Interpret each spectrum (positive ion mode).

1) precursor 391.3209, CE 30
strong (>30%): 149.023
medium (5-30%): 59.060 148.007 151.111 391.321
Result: The ion is C25H43O3+. A better scan would help confirm this. The spectrum may be mixed. Retention time: 149 s.

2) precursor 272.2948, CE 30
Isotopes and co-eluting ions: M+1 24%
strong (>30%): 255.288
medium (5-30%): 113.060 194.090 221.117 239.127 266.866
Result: The ion is C17H38NO+. A better scan would help confirm this. Much of the strong signal is not assigned to this ion. Retention time: 149 s.

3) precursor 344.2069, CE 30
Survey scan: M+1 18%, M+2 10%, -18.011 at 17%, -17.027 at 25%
strong (>30%): 88.112 [C5H14N+] 100.001 109.102 [C8H13+] 246.146
Result: Tentative composition C17H30NO6+. Another ion of the same compound would help confirm this. Retention time: 149 s.

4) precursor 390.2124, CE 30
strong (>30%): 66.056 88.112 [C5H14N+] 99.044 [C5H7O2+] 109.065 [C7H9O+] 198.120 314.155
Result: Tentative composition C18H32NO8+. A better scan would help confirm this. The spectrum may be mixed. Retention time: 149 s.

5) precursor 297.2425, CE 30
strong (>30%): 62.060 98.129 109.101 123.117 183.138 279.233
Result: Tentative composition C18H33O3+. The spectrum may be mixed. Retention time: 149 s.

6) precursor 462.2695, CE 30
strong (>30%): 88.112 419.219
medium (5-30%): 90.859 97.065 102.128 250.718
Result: Fragments with one fitting formula: 102.128 C6H16N+, 97.065 C6H9O+, 88.112 C5H14N+. The spectrum may be mixed. Retention time: 150 s.

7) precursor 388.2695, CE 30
strong (>30%): 88.112 [C5H14N+]
medium (5-30%): 156.053 236.761 269.246 [C17H33O2+ loss of C3H5NO4]
Result: Tentative composition C20H38NO6+. A better scan would help confirm this. The spectrum may be mixed. Retention time: 149 s.

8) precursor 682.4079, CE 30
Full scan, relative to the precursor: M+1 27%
strong (>30%): 184.073 [C5H15NO4P+]
weak (<5%): 86.097 185.077 682.409 [C36H61NO9P+ precursor]
Result: Tentatively the lipid PS 30:4 (C36H62NO10P, [M+H-H2O]+). A better scan would help confirm this. Retention time: 149 s.

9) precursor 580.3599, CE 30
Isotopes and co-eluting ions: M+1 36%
strong (>30%): 184.073 [C5H15NO4P+]
weak (<5%): 88.112 112.102 369.724 499.307
Result: Tentatively the lipid PC 20:1;O (C28H54NO9P, [M+H]+). A better scan would help confirm this. Retention time: 149 s.

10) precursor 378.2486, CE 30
strong (>30%): 57.034 [C3H5O+] 97.065 [C6H9O+] 99.044 [C5H7O2+] 123.081 142.099
medium (5-30%): 281.122 326.378
Result: Tentative composition C18H36NO7+. The spectrum may be mixed. Retention time: 149 s.

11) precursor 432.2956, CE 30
strong (>30%): 88.112 [C5H14N+] 119.085 [C9H11+]
medium (5-30%): 135.080 [C9H11O+] 167.854
Result: Tentative composition C22H42NO7+. A better scan would help confirm this. The spectrum may be mixed. Retention time: 149 s.

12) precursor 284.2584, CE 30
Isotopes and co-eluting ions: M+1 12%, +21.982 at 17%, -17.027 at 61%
strong (>30%): 62.060 [C2H8NO+] 284.257 [C17H34NO2+ precursor]
medium (5-30%): 55.042
Result: The ion is C17H34NO2+. A better scan would help confirm this. Retention time: 148 s.

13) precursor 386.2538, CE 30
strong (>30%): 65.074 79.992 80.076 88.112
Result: Tentative composition C20H36NO6+. A better scan would help confirm this. Much of the strong signal is not assigned to this ion. The spectrum may be mixed. Retention time: 150 s.

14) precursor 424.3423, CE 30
strong (>30%): 60.081 [C3H10N+] 85.029 [C4H5O2+] 99.043 [C5H7O2+] 412.197 424.342 [C25H46NO4+ precursor]
Result: Tentative composition C25H46NO4+. Likely class: Fatty Acyls. The spectrum may be mixed. Retention time: 149 s.

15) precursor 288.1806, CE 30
strong (>30%): 60.044 [C2H6NO+] 106.086 [C4H12NO2+ loss of C10H14O3] 270.279
medium (5-30%): 67.055 [C5H7+] 81.070 [C6H9+] 88.076 [C4H10NO+] 97.064 [C6H9O+ loss of C8H17NO4] 113.060 [C6H9O2+ loss of C8H17NO3] 185.112 235.131 240.269 252.268
Result: Tentative composition C14H26NO5+. A better scan would help confirm this. The spectrum may be mixed. Retention time: 149 s.

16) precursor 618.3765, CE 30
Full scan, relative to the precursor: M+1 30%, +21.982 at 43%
strong (>30%): 184.073 [C5H15NO4P+]
weak (<5%): 86.097 104.107 618.383 [C31H57NO9P+ precursor]
Result: Tentative composition C31H57NO9P+. Retention time: 149 s.

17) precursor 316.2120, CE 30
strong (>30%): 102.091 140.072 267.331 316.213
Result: The ion is C16H30NO5+. A better scan would help confirm this. The spectrum may be mixed. Retention time: 150 s.

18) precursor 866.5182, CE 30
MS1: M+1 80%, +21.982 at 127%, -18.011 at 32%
strong (>30%): 184.073 [C5H15NO4P+]
medium (5-30%): 185.078
weak (<5%): 125.000 442.651 717.920 831.440 866.516 [C46H77NO12P+ precursor]
Result: Tentative composition C46H77NO12P+. Retention time: 150 s.
Structure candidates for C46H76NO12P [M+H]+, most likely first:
- CCC=CCC(O)C=CC=CC=CC=CC(O)C(O)CCCC(=O)OCC(COP(=O)([O-])OCC[N+](C)(C)C)OC(=O)CCCCCCCCc1oc(CCC)c(C)c1C (0.22)
- CCC=CCC(O)C=CC=CC=CC=CC(O)C(O)CCCC(=O)OC(COC(=O)CCCCCCCCc1oc(CCC)c(C)c1C)COP(=O)([O-])OCC[N+](C)(C)C (0.20)
- other (0.58)

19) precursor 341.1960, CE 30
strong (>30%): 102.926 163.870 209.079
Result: Tentative composition C18H29O6+. A better scan would help confirm this. The spectrum may be mixed. Retention time: 148 s.

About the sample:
Species: Caenorhabditis elegans
MS platform: Thermo Orbitrap ID-X Tribrid
Medium: NGM plates with OP50, 51 mM NaCl
Time: day 1 adult
Genotype: wild type
Method: positive mode lipidomics, C18
Material: whole worms (day 1 adults)
Sample metadata: sample source: C.Elegans tissue
Data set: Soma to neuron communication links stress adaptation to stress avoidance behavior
